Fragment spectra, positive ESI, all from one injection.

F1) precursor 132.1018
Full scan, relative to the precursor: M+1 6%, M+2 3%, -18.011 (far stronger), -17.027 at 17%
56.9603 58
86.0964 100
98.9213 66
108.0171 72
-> Ion formula C6H14NO2+; adduct and structure open. May be an in-source fragment. Much of the strong signal is not assigned to this ion. tR 335 s. Energy setting: 30.

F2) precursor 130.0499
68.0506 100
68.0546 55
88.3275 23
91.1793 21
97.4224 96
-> Best ion formula, uncertain: C5H8NO3+. A better scan would help confirm this. Much of the strong signal is not assigned to this ion. The spectrum may be mixed. tR 335 s. Energy setting: 30.

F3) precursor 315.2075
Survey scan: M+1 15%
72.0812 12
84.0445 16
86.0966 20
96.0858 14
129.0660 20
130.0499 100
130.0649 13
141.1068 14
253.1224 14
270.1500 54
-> Mass differences fit C2H7N to 270.1500. Low-mass fragments fit 130.0649 C9H8N+, 129.0660 C5H9N2O2+, 86.0966 C5H12N+, 84.0445 C4H6NO+, 72.0812 C4H10N+. Commonly read as 86.0966 (leucine or isoleucine immonium), 84.0445 (glutamate or glutamine fragment), though other structures fit. tR 335 s. Energy setting: 30.

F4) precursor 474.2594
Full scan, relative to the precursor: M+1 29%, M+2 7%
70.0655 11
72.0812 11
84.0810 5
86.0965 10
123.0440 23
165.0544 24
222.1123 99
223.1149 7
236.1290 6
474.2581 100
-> [M+H]+ of C25H35N3O6, probably Di-dihydrocaffeoyl spermidine, O=C(CCc1ccc(O)c(O)c1)NCCCCNCCCNC(=O)CCc1ccc(O)c(O)c1. Likely class: Phenols. (p = 0.80). tR 336 s. Energy setting: 30.
Fragment ions: 70.0655 = C4H8N+; 72.0812 = C4H10N+; 84.0810 = C5H10N+; 86.0965 = C5H12N+; 123.0440 = C7H7O2+ (*Cc1ccc(O)c(O)c1); 165.0544 = C9H9O3+ (*C(=O)CCc1ccc(O)c(O)c1); 222.1123 = C12H16NO3+ (*CCCNC(=O)CCc1ccc(O)c(O)c1); 474.2581 = C25H36N3O6+ (precursor)
Ranked candidates for C25H35N3O6 [M+H]+: Di-dihydrocaffeoyl spermidine, O=C(CCc1ccc(O)c(O)c1)NCCCCNCCCNC(=O)CCc1ccc(O)c(O)c1: 80%; NCCCCN(CCCNC(=O)CCc1ccc(O)c(O)c1)C(=O)CCc1ccc(O)c(O)c1: 6%; NCCCNCCCCN(C(=O)CCc1ccc(O)c(O)c1)C(=O)CCc1ccc(O)c(O)c1: 3%; NCCCN(CCCCNC(=O)CCc1ccc(O)c(O)c1)C(=O)CCc1ccc(O)c(O)c1: 3%; none of these: 8%

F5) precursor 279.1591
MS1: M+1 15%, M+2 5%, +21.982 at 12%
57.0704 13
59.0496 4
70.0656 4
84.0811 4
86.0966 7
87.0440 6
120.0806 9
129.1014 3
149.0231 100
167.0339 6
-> Tentatively Dibutyl phthalate, CCCCOC(=O)c1ccccc1C(=O)OCCCC or a related isomer (C16H22O4, [M+H]+). Likely class: Benzene and substituted derivatives. (p = 0.51). tR 336 s. Energy setting: 30.
Fragment ions: 57.0704 = C4H9+; 59.0496 = C3H7O+; 87.0440 = C4H7O2+ loss of C12H16O2; 149.0231 = C8H5O3+ loss of C8H18O; 167.0339 = C8H7O4+ loss of C8H16
Ranked candidates for C16H22O4 [M+H]+: Dibutyl phthalate, CCCCOC(=O)c1ccccc1C(=O)OCCCC: 51%; Diisobutyl phthalate, CC(C)COC(=O)c1ccccc1C(=O)OCC(C)C: 9%; none of these: 40%

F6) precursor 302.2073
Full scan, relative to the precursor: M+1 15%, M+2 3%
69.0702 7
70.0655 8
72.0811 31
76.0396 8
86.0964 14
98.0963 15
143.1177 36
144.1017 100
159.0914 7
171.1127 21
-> C14H28N3O4+; most likely C14H27N3O4 as [M+H]+. No structure assigned. A better scan would help confirm this. (p = 0.90). tR 336 s. Energy setting: 30.
Fragment ions: 69.0702 = C5H9+; 70.0655 = C4H8N+; 72.0811 = C4H10N+; 76.0396 = C2H6NO2+; 86.0964 = C5H12N+; 98.0963 = C6H12N+; 143.1177 = C7H15N2O+ loss of C7H13NO3; 144.1017 = C7H14NO2+ loss of C7H14N2O2; 159.0914 = C10H11N2+ loss of C4H17NO4; 171.1127 = C8H15N2O2+ loss of C6H13NO2

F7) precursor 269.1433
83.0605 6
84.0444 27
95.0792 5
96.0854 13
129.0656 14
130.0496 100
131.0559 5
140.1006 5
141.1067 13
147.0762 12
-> Low-mass fragments fit 147.0762 C5H11N2O3+, 84.0444 C4H6NO+, 83.0605 C4H7N2+. Commonly read as 84.0444 (glutamate or glutamine fragment), though other structures fit. tR 336 s. Energy setting: 30.

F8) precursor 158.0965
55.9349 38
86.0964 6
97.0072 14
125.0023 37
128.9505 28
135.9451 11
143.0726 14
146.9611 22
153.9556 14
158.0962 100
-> Ion formula C11H12N+; adduct and structure open. May be an in-source fragment. Much of the strong signal is not assigned to this ion. The spectrum may be mixed. tR 337 s. Energy setting: 30.

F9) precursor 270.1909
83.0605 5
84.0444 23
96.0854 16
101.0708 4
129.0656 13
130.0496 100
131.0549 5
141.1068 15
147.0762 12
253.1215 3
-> Best ion formula, uncertain: C11H28NO6+. (p = 0.83) The spectrum may be mixed. tR 337 s. Energy setting: 30.

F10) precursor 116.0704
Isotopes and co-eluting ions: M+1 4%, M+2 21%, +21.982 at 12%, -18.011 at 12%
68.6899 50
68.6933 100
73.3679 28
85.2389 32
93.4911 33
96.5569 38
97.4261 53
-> Best ion formula, uncertain: C5H10NO2+. A better scan would help confirm this. Much of the strong signal is not assigned to this ion. tR 337 s. Energy setting: 30.

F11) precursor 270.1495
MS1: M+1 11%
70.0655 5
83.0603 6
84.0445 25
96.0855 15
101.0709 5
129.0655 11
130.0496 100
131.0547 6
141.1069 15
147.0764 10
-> Mass differences fit C5H7NO3 to 141.1069. Low-mass fragments fit 84.0445 C4H6NO+, 83.0603 C4H7N2+. Commonly read as 84.0445 (glutamate or glutamine fragment), though other structures fit. tR 338 s. Energy setting: 30.

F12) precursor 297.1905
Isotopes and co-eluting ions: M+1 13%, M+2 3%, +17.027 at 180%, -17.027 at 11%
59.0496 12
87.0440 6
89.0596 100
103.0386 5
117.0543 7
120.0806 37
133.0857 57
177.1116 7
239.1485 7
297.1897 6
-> Low-mass fragments fit 133.0857 C6H13O3+, 120.0806 C8H10N+, 89.0596 C4H9O2+, 87.0440 C4H7O2+, 59.0496 C3H7O+. Commonly read as 133.0857 (polyethylene glycol unit), 120.0806 (phenylalanine immonium), 89.0596 (polyethylene glycol unit), though other structures fit. tR 338 s. Energy setting: 30.

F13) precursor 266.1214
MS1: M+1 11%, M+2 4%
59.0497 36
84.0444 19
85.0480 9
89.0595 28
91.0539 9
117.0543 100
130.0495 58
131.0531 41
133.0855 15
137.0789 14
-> [M+H]+ of C13H16N2O4, probably Phenylacetylglutamine, NC(=O)CCC(NC(=O)Cc1ccccc1)C(=O)O. Likely class: Carboxylic acids and derivatives. What was isolated is the M+1 isotope of that ion. (p = 0.89). tR 339 s. Energy setting: 30.

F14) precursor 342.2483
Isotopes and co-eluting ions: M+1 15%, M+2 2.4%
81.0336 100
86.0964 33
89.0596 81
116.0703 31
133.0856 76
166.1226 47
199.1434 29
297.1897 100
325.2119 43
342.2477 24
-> Best ion formula, uncertain: C15H36NO7+. The call may need more than this one scan. (p = 0.73). tR 340 s. Energy setting: 30.
Fragment ions: 81.0336 = C5H5O+; 89.0596 = C4H9O2+; 133.0856 = C6H13O3+; 166.1226 = C10H16NO+ loss of C5H20O6; 297.1897 = C13H29O7+ loss of C2H7N; 342.2477 = C15H36NO7+ (precursor)

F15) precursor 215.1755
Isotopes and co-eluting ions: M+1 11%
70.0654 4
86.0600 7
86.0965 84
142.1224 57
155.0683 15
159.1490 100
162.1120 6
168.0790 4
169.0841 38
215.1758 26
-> [M+H]+ of C11H22N2O2, probably N-[5-(propanoylamino)pentyl]propanamide, CCC(=O)NCCCCCNC(=O)CC. Likely class: Carboxylic acids and derivatives. (p = 0.72). tR 340 s. Energy setting: 30.
Fragment ions: 70.0654 = C4H8N+ loss of C7H15NO2; 86.0600 = C4H8NO+ (*CNC(=O)CC); 86.0965 = C5H12N+ loss of C6H11NO2; 142.1224 = C8H16NO+ (*CCCCCNC(=O)CC); 159.1490 = C8H19N2O+ (*NCCCCCNC(=O)CC); 215.1758 = C11H23N2O2+ (precursor)
Ranked candidates for C11H22N2O2 [M+H]+: N-[5-(propanoylamino)pentyl]propanamide, CCC(=O)NCCCCCNC(=O)CC: 72%; none of these: 28%

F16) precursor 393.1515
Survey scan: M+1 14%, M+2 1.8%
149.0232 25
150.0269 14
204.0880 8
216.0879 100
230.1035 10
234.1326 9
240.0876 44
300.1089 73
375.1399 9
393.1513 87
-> Tentatively COC(=O)NC(C(=O)OC)C(O)Cc1c(C)nc2n(C)c3nc[nH]c3c(=O)n12 (C16H20N6O6, [M+H]+). Likely class: Carboxylic acids and derivatives. (p = 0.64). tR 342 s. Energy setting: 30.
Fragment ions: 149.0232 = C8H5O3+; 204.0880 = C9H10N5O+ loss of C7H11NO5; 216.0879 = C10H10N5O+ loss of C6H11NO5; 230.1035 = C11H12N5O+ loss of C5H9NO5; 240.0876 = C12H10N5O+ loss of C4H11NO5; 300.1089 = C14H14N5O3+ loss of C2H7NO3; 375.1399 = C16H19N6O5+ loss of H2O; 393.1513 = C16H21N6O6+ (precursor)
Ranked candidates for C16H20N6O6 [M+H]+: COC(=O)NC(C(=O)OC)C(O)Cc1c(C)nc2n(C)c3nc[nH]c3c(=O)n12: 64%; COC(=O)NC(CC(O)c1c(C)nc2n(C)c3nc[nH]c3c(=O)n12)C(=O)OC (in silico): 3%; none of these: 33%

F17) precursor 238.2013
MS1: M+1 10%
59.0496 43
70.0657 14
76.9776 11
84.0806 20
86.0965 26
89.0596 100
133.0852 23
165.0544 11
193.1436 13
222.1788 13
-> Mass differences fit C2H7N to 193.1436. tR 342 s. Energy setting: 30.

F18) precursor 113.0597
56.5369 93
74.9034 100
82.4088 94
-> Best ion formula, uncertain: C6H9O2+. A better scan would help confirm this. Much of the strong signal is not assigned to this ion. The spectrum may be mixed. tR 343 s. Energy setting: 30.

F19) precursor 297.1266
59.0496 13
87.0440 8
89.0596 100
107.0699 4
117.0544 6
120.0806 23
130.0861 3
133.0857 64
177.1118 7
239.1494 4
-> Formula candidates: C14H21N2O3S+ (80% of fragment height). The first would be C14H20N2O3S as [M+H]+. Assuming C14H21N2O3S+: fragments: 120.0806 C8H10N+, 117.0544 C5H9O3+, 87.0440 C4H7O2+, 59.0496 C3H7O+. The spectrum may be mixed. tR 344 s. Energy setting: 30.

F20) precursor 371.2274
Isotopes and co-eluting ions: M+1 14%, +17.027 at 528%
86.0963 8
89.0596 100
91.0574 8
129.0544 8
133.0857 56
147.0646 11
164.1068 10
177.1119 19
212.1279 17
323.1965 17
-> Tentatively Octaethylene glycol, OCCOCCOCCOCCOCCOCCOCCOCCO (C16H34O9, [M+H]+). A better scan would help confirm this. (p = 0.67). tR 344 s. Energy setting: 30.
Fragment ions: 89.0596 = C4H9O2+; 129.0544 = C6H9O3+; 133.0857 = C6H13O3+; 147.0646 = C6H11O4+; 177.1119 = C8H17O4+ loss of C8H18O5
Ranked candidates for C16H34O9 [M+H]+: Octaethylene glycol, OCCOCCOCCOCCOCCOCCOCCOCCO: 67%; none of these: 33%

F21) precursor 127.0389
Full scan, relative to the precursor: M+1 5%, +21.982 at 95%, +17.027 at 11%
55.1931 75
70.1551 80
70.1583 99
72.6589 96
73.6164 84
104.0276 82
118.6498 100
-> Ion formula C6H7O3+; adduct and structure open. May be an in-source fragment. Much of the strong signal is not assigned to this ion. tR 345 s. Energy setting: 30.

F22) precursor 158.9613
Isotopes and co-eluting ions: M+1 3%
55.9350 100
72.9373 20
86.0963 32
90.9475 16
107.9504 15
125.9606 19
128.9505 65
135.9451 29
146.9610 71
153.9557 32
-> Likely inorganic or metal-containing ion. (p = 0.80). tR 345 s. Energy setting: 30.

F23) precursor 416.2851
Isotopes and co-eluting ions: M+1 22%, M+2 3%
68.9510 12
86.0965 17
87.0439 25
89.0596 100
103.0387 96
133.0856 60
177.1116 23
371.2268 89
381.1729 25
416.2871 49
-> C18H42NO9+; most likely C18H38O9 as [M+NH4]+. No structure assigned. (p = 0.71). tR 346 s. Energy setting: 30.
Fragment ions: 87.0439 = C4H7O2+; 89.0596 = C4H9O2+; 103.0387 = C4H7O3+; 133.0856 = C6H13O3+; 177.1116 = C8H17O4+; 371.2268 = C16H35O9+ loss of C2H7N; 416.2871 = C18H42NO9+ (precursor)

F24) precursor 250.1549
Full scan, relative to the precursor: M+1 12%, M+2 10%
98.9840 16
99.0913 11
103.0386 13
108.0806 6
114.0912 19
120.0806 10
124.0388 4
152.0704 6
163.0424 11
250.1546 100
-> Low-mass fragments fit 152.0704 C8H10NO2+, 124.0388 C6H6NO2+, 120.0806 C8H10N+, 114.0912 C6H12NO+, 108.0806 C7H10N+, 99.0913 C5H11N2+. Commonly read as 120.0806 (phenylalanine immonium), though other structures fit. tR 346 s. Energy setting: 30.

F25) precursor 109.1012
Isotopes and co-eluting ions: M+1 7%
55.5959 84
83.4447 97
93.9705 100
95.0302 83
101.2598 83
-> Ion formula C8H13+; adduct and structure open. May be an in-source fragment. Much of the strong signal is not assigned to this ion. tR 346 s. Energy setting: 30.

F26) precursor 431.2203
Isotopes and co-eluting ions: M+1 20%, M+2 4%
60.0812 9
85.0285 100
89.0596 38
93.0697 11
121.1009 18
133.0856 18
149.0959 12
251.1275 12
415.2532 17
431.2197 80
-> Formula candidates: C20H35N2O6S+ (90% of fragment height). The first would be C20H34N2O6S as [M+H]+. Assuming C20H35N2O6S+: main product ions: 251.1275 C14H19O4+, 149.0959 C10H13O+, 133.0856 C6H13O3+, 121.1009 C9H13+, 93.0697 C7H9+, 89.0596 C4H9O2+, 85.0285 C4H5O2+, 60.0812 C3H10N+. tR 349 s. Energy setting: 30.

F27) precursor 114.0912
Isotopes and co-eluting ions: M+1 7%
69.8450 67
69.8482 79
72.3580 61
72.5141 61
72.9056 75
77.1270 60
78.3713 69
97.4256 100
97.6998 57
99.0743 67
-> Best ion formula, uncertain: C6H12NO+. A better scan would help confirm this. Much of the strong signal is not assigned to this ion. tR 349 s. Energy setting: 30.

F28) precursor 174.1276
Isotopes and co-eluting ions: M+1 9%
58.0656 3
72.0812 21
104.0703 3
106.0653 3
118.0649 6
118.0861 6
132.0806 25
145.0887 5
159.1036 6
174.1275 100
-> C12H16N+; most likely C12H15N as [M+H]+. No structure assigned. (p = 0.77). tR 349 s. Energy setting: 30.
Fragment ions: 58.0656 = C3H8N+ loss of C9H8; 72.0812 = C4H10N+ loss of C8H6; 106.0653 = C7H8N+ loss of C5H8; 118.0649 = C8H8N+ loss of C4H8; 132.0806 = C9H10N+ loss of C3H6; 145.0887 = C10H11N+•; 159.1036 = C11H13N+•; 174.1275 = C12H16N+ (precursor)
Ranked candidates for C12H15N [M+H]+: 2,2,4-Trimethyl-1,2-dihydroquinoline, CC1=CC(C)(C)Nc2ccccc21: 30%; none of these: 70%

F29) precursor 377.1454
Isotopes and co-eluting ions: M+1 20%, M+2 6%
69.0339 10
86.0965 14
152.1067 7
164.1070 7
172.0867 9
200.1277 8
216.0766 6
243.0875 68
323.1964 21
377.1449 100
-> [M+H]+ of C17H20N4O6, probably Riboflavin, Cc1cc2nc3c(=O)[nH]c(=O)nc-3n(CC(O)C(O)C(O)CO)c2cc1C. Likely class: Pteridines and derivatives. (p = 0.80). tR 349 s. Energy setting: 30.
Fragment ions: 69.0339 = C4H5O+; 86.0965 = C5H12N+; 152.1067 = C9H14NO+; 164.1070 = C10H14NO+; 172.0867 = C10H10N3+; 216.0766 = C11H10N3O2+ loss of C6H11NO4; 243.0875 = C12H11N4O2+ (*n1c2nc(=O)[nH]c(=O)c-2nc2cc(C)c(C)cc21); 377.1449 = C17H21N4O6+ (precursor)
Ranked candidates for C17H20N4O6 [M+H]+: Riboflavin, Cc1cc2nc3c(=O)[nH]c(=O)nc-3n(CC(O)C(O)C(O)CO)c2cc1C: 80%; Cc1cccc2c1nc1c(=O)n(C)c(=O)nc-1n2CC(O)C(O)C(O)CO: 5%; Cc1cc2nc3[nH]c(=O)n(CC(O)C(O)C(O)CO)c(=O)c3nc2cc1C: 5%; Cc1cc2nc(-c3nnco3)c(=O)n(CC(O)C(O)C(O)CO)c2cc1C: 5%; none of these: 5%

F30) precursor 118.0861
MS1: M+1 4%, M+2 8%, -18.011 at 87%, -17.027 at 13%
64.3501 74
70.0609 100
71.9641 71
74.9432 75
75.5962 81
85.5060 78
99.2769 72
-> Best ion formula, uncertain: C5H12NO2+. Much of the strong signal is not assigned to this ion. tR 350 s. Energy setting: 30.

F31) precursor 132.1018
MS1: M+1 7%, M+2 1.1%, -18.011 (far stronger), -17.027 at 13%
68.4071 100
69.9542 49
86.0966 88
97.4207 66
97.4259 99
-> Ion formula C6H14NO2+; adduct and structure open. A better scan would help confirm this. Much of the strong signal is not assigned to this ion. tR 351 s. Energy setting: 30.

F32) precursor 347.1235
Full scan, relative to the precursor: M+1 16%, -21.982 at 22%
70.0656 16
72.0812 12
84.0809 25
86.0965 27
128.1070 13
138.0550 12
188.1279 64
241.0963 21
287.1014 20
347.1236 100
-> Best ion formula, uncertain: C17H19N2O6+. A better scan would help confirm this. (p = 0.89). tR 351 s. Energy setting: 30.
Fragment ions: 70.0656 = C4H8N+; 72.0812 = C4H10N+; 84.0809 = C5H10N+; 86.0965 = C5H12N+; 128.1070 = C7H14NO+; 138.0550 = C7H8NO2+; 241.0963 = C14H13N2O2+ loss of C3H6O4; 287.1014 = C15H15N2O4+ loss of C2H4O2; 347.1236 = C17H19N2O6+ (precursor)

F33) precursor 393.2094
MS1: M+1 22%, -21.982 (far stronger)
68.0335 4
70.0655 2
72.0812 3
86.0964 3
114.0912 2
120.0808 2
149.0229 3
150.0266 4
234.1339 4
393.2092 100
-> Low-mass fragments fit 120.0808 C8H10N+, 114.0912 C6H12NO+, 86.0964 C5H12N+, 72.0812 C4H10N+, 70.0655 C4H8N+. Commonly read as 120.0808 (phenylalanine immonium), 86.0964 (leucine or isoleucine immonium), 70.0655 (proline immonium), though other structures fit. tR 351 s. Energy setting: 30.

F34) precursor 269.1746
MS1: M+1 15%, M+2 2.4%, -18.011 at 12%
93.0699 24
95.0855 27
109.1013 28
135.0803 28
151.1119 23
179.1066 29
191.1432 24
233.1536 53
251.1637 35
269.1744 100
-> Mass differences fit H2O to 251.1637, 2 H2O to 233.1536. Low-mass fragments fit 151.1119 C10H15O+, 135.0803 C9H11O+, 109.1013 C8H13+, 95.0855 C7H11+, 93.0699 C7H9+. tR 352 s. Energy setting: 30.

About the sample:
Mass spectrometer: Thermo Scientific Q Exactive Plus
